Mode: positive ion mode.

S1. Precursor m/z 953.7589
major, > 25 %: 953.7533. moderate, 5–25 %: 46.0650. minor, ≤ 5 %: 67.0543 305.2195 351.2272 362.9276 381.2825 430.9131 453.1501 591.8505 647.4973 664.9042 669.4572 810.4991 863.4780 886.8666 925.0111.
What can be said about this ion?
Low-mass fragments fit 67.0543 C5H7+, 46.0650 C2H8N+.

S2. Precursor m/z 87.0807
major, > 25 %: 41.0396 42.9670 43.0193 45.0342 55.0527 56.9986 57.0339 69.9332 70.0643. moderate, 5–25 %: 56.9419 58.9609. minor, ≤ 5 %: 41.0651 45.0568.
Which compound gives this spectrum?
Precursor loses C3H6 to 45.0342, C2H6O to 41.0396. Low-mass fragments fit 57.0339 C3H5O+, 45.0342 C2H5O+, 41.0396 C3H5+.

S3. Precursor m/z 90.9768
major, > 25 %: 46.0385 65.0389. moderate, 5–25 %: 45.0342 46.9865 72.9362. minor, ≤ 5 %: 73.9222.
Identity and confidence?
Precursor loses CO2 to 46.9865.

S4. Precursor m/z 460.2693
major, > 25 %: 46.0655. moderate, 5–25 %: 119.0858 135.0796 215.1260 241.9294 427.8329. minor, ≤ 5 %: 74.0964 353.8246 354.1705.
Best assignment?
Low-mass fragments fit 119.0858 C9H11+, 46.0655 C2H8N+. Formula candidates: C26H38NO6+ (52% of fragment height).

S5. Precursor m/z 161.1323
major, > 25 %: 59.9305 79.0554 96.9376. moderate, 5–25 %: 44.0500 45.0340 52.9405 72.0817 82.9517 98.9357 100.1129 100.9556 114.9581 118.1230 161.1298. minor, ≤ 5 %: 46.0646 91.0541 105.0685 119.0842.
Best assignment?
No annotation.

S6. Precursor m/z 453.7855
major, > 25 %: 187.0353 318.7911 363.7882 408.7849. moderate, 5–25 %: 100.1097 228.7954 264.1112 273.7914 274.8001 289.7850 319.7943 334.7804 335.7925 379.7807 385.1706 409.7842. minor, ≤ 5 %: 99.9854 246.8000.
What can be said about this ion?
Reads as inorganic or metal-containing ion. Estimated probability 0.80.

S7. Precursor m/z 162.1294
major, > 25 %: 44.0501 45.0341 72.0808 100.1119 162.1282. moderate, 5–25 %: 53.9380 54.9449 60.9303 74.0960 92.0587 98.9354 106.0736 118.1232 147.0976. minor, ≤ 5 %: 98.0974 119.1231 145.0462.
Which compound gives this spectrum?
Low-mass fragments fit 100.1119 C6H14N+, 72.0808 C4H10N+, 44.0501 C2H6N+.

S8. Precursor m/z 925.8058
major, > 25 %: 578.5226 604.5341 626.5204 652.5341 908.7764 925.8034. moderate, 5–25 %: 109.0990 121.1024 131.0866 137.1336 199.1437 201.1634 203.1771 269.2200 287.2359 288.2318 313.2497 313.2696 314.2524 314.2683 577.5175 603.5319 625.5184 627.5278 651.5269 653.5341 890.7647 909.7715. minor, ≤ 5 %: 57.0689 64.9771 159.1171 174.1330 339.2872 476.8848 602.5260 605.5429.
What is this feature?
Precursor loses NH3 to 908.7764, H2O + NH3 to 890.7647. Low-mass fragments fit 159.1171 C12H15+, 57.0689 C4H9+.

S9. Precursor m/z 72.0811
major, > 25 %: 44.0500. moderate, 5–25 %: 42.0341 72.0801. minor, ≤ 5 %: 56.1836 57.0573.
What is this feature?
Precursor loses C2H4 to 44.0500. Ion formula probably C4H10N+. Estimated probability 0.59.

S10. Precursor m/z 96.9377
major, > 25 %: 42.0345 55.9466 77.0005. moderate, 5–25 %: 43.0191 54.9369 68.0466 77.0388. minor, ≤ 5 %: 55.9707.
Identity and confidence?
Reads as inorganic or metal-containing ion. A better scan would help confirm this. Estimated probability 0.75.

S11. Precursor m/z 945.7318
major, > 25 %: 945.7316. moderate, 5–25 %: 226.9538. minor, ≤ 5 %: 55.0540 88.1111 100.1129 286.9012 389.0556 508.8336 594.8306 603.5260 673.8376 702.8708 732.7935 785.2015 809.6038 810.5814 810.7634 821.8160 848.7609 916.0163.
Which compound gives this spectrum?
Ion formula C59H102KO6+; adduct and structure open. Another ion of the same compound would help confirm this.

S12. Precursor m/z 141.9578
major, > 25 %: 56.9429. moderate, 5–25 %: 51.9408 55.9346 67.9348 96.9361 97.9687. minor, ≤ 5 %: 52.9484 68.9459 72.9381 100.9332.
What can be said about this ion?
Reads as inorganic or metal-containing ion. Estimated probability 0.80.

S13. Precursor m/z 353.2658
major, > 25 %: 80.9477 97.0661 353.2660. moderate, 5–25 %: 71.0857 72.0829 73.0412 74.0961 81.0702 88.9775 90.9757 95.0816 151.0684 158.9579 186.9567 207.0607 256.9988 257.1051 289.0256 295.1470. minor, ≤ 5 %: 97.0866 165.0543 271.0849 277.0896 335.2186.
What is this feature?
Low-mass fragments fit 81.0702 C6H9+, 74.0961 C4H12N+, 71.0857 C5H11+.

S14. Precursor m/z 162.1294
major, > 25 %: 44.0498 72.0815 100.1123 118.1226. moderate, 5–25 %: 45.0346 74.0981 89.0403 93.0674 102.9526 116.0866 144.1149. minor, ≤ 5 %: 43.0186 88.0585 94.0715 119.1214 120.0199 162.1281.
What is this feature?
Low-mass fragments fit 100.1123 C6H14N+, 44.0498 C2H6N+.

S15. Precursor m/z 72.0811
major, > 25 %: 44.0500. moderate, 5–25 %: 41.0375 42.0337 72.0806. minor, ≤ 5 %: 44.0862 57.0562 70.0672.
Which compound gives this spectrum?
Precursor loses C2H4 to 44.0500. Ion formula probably C4H10N+. Estimated probability 0.59.

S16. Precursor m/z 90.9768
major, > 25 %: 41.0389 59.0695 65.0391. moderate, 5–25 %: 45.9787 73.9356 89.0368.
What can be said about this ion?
Unassigned.

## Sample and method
Organism: Homo sapiens
Mass spectrometer: 6545 Q-TOF LC/MS
Dataset: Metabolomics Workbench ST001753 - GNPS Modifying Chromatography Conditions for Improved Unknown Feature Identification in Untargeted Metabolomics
Tags: GNPS
